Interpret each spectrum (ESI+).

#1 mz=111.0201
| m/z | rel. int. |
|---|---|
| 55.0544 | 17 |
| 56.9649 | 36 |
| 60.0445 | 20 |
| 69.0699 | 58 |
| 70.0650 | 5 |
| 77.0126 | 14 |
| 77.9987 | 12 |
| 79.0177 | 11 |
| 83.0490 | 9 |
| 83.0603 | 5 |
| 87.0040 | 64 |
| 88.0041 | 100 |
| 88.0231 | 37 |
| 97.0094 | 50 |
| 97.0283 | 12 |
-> Unknown. Retention time: 4.3 min.

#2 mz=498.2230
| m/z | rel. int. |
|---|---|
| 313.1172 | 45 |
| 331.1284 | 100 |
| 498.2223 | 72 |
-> Formula candidates: C26H32N3O7+ 0.43. Retention time: 4.7 min.

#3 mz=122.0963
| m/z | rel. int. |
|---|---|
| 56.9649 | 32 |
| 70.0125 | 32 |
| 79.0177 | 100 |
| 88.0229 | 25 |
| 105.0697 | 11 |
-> Tentative composition C8H12N+. This spectrum alone may not be enough to confirm it. Some main peaks are unassigned, so the spectrum may be mixed. Retention time: 4.7 min.

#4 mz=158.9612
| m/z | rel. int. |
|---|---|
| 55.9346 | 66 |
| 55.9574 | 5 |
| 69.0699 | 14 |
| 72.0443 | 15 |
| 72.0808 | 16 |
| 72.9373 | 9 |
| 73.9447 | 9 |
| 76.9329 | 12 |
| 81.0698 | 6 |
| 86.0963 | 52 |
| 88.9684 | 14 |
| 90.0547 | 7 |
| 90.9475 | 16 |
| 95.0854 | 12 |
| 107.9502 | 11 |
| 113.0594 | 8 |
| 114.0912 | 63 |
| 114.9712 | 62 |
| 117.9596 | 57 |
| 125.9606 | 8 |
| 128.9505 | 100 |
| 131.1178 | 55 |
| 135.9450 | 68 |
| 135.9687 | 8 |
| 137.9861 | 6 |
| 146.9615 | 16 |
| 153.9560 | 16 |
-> Likely iron adduct ion: FeC3H5NO3+. Retention time: 4.4 min.

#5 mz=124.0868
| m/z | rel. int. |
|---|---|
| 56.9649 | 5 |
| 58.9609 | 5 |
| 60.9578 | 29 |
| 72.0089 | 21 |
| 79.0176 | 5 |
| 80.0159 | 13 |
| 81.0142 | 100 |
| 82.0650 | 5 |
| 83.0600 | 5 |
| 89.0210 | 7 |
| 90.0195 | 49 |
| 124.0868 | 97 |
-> Tentative composition C6H10N3+. Some main peaks are unassigned, so the spectrum may be mixed. Retention time: 4.3 min.

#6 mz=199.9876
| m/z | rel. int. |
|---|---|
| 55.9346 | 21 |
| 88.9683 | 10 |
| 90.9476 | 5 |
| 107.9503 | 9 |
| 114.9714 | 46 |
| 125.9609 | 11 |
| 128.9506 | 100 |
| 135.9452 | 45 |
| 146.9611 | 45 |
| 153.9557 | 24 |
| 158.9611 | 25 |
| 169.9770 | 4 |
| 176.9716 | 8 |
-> Reads as inorganic or metal-containing ion. Retention time: 5.1 min.

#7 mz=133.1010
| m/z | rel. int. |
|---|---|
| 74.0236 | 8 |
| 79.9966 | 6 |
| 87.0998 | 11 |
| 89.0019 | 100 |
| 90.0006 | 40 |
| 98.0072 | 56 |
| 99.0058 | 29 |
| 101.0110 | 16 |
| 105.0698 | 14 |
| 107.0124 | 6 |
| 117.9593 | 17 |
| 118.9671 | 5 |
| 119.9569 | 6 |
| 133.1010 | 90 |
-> The ion is C10H13+. Possibly formed in the source. Some main peaks are unassigned, so the spectrum may be mixed. Retention time: 5.3 min.

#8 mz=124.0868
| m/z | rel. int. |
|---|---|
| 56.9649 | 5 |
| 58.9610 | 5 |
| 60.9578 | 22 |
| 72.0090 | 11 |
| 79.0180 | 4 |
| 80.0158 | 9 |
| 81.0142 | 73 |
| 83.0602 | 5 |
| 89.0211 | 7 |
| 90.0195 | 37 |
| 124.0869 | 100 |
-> Tentative composition C6H10N3+. Some main peaks are unassigned, so the spectrum may be mixed. Retention time: 5.1 min.

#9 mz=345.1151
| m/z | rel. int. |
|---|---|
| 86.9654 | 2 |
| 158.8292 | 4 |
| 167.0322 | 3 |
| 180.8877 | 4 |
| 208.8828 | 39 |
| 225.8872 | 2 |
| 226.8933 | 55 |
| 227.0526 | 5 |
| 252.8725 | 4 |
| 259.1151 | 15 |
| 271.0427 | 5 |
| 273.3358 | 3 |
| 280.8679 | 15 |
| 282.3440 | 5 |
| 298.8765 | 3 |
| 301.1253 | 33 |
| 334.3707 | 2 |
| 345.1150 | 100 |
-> The ion is C13H22NaO9+. This scan alone may not settle the call. Retention time: 4.4 min.

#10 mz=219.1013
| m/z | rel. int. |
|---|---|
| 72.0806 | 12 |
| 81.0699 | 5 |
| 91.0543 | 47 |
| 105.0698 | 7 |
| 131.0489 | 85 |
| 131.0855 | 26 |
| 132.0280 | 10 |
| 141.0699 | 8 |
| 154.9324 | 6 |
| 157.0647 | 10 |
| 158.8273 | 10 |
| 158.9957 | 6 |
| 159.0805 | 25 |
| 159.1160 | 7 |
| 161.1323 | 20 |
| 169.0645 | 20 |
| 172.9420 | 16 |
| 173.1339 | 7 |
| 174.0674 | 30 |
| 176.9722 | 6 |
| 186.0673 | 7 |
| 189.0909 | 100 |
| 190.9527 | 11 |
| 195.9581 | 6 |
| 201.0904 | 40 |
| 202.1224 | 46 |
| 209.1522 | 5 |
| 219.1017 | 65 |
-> The ion is C13H15O3+. This scan alone may not settle the call. Retention time: 4.9 min.
Peak formulas, by exact mass: 81.0699 C6H9+ | 91.0543 C7H7+ | 105.0698 C8H9+ | 131.0489 C9H7O+ | 131.0855 C10H11+ | 141.0699 C11H9+ | 157.0647 C11H9O+ | 159.0805 C11H11O+ | 169.0645 C12H9O+ | 174.0674 C11H10O2+• | 189.0909 C12H13O2+ | 201.0904 C13H13O2+ | 219.1017 precursor

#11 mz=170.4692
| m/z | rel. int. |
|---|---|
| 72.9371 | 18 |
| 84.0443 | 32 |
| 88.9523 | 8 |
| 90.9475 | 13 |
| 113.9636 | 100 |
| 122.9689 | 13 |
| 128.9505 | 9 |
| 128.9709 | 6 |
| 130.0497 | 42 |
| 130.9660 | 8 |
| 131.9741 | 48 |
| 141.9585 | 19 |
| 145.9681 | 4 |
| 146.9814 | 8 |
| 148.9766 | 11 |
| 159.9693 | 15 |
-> No confident match or formula. Retention time: 4.5 min.

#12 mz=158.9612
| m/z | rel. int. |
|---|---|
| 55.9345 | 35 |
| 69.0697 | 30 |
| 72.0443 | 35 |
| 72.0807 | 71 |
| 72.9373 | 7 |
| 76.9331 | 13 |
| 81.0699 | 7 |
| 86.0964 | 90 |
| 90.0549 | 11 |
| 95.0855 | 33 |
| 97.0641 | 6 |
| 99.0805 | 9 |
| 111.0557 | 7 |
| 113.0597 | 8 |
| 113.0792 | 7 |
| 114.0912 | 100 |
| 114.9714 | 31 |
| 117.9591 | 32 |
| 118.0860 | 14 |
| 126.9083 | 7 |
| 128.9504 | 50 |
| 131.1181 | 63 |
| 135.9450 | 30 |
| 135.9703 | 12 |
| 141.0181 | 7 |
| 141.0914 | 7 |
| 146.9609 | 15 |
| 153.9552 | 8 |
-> Likely iron adduct ion: FeC3H5NO3+. This scan alone may not settle the call. Retention time: 5.1 min.

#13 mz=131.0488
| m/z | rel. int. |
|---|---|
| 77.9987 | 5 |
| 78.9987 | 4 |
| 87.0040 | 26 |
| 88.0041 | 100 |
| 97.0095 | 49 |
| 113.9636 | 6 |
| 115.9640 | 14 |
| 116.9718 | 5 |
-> The ion is C9H7O+. This scan alone may not settle the call. Some main peaks are unassigned, so the spectrum may be mixed. Retention time: 4.5 min.

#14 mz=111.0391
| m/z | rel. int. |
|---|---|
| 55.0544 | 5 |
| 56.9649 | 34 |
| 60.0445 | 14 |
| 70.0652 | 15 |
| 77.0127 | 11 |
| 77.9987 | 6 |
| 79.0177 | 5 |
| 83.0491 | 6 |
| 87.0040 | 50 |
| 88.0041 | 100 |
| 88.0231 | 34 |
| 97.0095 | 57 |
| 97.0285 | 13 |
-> Fragments with one fitting formula: 60.0445 C2H6NO+. Retention time: 4.9 min.

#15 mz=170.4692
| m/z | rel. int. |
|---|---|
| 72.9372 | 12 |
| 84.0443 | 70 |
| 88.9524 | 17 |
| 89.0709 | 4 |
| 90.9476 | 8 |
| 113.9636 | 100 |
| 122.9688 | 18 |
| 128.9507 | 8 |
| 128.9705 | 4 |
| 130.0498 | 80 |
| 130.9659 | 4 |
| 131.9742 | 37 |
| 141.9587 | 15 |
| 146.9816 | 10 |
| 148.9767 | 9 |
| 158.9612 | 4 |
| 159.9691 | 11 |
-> Not annotated. Retention time: 5.2 min.

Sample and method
Species: Nicotiana benthamiana
Mass spectrometer: Q Exactive
Genotype: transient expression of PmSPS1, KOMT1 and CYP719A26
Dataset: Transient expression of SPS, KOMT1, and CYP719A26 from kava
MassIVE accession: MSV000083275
